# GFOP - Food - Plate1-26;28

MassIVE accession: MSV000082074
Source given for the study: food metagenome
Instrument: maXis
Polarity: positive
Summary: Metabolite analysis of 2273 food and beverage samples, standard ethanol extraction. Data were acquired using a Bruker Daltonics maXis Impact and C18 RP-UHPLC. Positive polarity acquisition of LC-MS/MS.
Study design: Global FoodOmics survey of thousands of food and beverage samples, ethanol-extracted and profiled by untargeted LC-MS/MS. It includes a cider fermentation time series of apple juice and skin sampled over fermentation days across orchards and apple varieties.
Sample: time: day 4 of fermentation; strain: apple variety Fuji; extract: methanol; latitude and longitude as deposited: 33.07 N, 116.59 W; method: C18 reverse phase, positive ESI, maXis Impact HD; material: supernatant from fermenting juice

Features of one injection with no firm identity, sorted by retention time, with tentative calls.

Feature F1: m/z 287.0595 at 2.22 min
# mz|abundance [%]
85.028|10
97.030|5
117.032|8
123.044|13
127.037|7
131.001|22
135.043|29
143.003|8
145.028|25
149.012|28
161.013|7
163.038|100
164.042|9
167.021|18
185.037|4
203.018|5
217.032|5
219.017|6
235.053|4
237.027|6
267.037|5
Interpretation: Low-mass fragments fit 123.044 C7H7O2+, 85.028 C4H5O2+. No confident formula. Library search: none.

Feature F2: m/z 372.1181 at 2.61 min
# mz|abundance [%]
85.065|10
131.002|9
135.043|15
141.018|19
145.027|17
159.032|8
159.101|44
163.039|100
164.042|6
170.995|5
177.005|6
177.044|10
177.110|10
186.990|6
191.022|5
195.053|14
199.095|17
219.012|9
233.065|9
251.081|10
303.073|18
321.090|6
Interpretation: Low-mass fragments fit 159.101 C8H15O3+, 141.018 C6H5O4+, 85.065 C5H9O+. No confident formula. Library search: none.

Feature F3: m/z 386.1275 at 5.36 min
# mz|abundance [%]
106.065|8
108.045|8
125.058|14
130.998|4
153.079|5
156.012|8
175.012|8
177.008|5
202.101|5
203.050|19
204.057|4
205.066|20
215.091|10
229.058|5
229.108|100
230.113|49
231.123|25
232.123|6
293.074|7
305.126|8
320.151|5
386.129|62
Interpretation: Likely formula C18H19N5O3S ([M+H]+, ion C18H20N5O3S+).
Peaks:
- m/z 106.065 C7H8N+
- m/z 108.045 C6H6NO+
- m/z 125.058 C7H9O2+
- m/z 205.066 C10H11N3S+•
- m/z 229.108 C12H13N4O+ (loss of C6H7NO2S)
- m/z 231.123 C12H15N4O+ (loss of C6H5NO2S)
- m/z 293.074 C17H13N2OS+ (loss of CH7N3O2)
- m/z 386.129 C18H20N5O3S+ (precursor)

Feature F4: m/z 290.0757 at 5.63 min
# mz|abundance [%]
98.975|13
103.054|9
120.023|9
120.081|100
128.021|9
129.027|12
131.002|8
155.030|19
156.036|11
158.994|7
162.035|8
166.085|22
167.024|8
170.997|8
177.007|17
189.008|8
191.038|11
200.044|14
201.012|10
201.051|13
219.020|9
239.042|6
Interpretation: Low-mass fragments fit 120.081 C8H10N+, 103.054 C8H7+. Possible markers: 120.081 (phenylalanine immonium). No confident formula. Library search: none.

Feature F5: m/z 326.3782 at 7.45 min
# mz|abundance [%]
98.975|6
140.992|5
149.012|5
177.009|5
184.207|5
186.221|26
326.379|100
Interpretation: Tentatively Didecyl-dimethylammonium, CCCCCCCCCC[N+](C)(C)CCCCCCCCCC or a related isomer (C22H48N, [M]+).

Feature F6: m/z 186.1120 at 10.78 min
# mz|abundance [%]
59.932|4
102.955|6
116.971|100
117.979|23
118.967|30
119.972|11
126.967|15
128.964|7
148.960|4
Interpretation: Reads as inorganic or metal-containing ion.

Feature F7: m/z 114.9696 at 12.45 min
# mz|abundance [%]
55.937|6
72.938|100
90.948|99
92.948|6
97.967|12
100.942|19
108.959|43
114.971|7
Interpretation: Reads as inorganic or metal-containing ion.
